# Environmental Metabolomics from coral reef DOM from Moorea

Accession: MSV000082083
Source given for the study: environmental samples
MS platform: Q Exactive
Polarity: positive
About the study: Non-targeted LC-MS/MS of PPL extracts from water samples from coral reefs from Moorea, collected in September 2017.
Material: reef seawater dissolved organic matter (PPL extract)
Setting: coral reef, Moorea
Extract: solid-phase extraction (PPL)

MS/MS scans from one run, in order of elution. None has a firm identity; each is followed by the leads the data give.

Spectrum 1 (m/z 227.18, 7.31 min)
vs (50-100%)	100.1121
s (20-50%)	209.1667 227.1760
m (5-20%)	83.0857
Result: Fragments with one fitting formula: 83.0857 C6H11+.

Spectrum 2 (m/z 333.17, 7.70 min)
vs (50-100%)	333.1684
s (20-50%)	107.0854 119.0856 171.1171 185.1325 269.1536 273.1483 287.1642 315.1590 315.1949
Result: Fragments with one fitting formula: 171.1171 C13H15+, 119.0856 C9H11+, 107.0854 C8H11+.

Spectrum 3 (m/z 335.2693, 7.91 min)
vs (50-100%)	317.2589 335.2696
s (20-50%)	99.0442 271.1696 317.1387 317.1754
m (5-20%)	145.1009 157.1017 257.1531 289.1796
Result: Fragments with one fitting formula: 145.1009 C11H13+, 99.0442 C5H7O2+.

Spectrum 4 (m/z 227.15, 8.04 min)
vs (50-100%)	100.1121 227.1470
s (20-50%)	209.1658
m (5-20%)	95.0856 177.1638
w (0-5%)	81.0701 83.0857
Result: Fragments with one fitting formula: 100.1121 C6H14N+, 95.0856 C7H11+.

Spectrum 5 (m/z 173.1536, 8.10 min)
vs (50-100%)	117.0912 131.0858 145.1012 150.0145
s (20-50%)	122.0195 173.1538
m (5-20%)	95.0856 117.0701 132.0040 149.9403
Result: Fragments with one fitting formula: 117.0912 C6H13O2+.

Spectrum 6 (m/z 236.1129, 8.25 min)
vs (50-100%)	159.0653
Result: Fragments with one fitting formula: 159.0653 C7H11O4+.

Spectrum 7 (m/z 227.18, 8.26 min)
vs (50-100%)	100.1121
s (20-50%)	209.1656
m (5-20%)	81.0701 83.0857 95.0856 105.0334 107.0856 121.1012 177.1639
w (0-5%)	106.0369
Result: Fragments with one fitting formula: 121.1012 C9H13+, 107.0856 C8H11+, 95.0856 C7H11+, 83.0857 C6H11+, 81.0701 C6H9+.

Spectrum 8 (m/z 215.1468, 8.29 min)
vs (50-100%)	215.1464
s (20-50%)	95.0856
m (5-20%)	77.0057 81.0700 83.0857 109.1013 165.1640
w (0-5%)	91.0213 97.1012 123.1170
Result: Fragments with one fitting formula: 165.1640 C12H21+, 123.1170 C9H15+, 109.1013 C8H13+, 97.1012 C7H13+, 95.0856 C7H11+, 83.0857 C6H11+, 81.0700 C6H9+.

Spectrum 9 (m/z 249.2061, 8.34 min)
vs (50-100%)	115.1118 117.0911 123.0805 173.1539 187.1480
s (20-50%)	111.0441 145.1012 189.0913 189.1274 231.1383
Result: Fragments with one fitting formula: 173.1539 C10H21O2+, 117.0911 C6H13O2+, 115.1118 C7H15O+.

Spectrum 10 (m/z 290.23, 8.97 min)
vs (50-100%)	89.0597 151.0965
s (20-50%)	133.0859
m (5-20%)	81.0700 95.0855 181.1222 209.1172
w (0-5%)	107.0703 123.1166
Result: Fragments with one fitting formula: 89.0597 C4H9O2+, 81.0700 C6H9+.

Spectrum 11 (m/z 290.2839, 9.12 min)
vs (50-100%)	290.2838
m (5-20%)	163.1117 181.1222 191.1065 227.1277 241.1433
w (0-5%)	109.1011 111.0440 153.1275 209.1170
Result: Fragments with one fitting formula: 109.1011 C8H13+.

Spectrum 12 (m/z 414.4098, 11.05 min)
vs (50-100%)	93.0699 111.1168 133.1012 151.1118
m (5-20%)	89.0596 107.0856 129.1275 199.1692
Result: Fragments with one fitting formula: 151.1118 C10H15O+, 133.1012 C10H13+, 129.1275 C8H17O+, 111.1168 C8H15+, 107.0856 C8H11+, 93.0699 C7H9+, 89.0596 C4H9O2+.

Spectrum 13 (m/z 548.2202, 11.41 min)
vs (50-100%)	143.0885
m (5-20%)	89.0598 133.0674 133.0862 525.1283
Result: Fragments with one fitting formula: 133.0862 C6H13O3+, 89.0598 C4H9O2+.

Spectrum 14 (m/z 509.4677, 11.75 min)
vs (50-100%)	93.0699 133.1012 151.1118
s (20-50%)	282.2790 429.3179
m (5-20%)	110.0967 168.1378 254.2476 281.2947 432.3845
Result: Fragments with one fitting formula: 151.1118 C10H15O+, 133.1012 C10H13+, 110.0967 C7H12N+, 93.0699 C7H9+.

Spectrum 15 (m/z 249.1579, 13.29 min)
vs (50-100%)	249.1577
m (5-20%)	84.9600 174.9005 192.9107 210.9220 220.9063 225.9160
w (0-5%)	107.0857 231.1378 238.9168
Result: Fragments with one fitting formula: 107.0857 C8H11+.
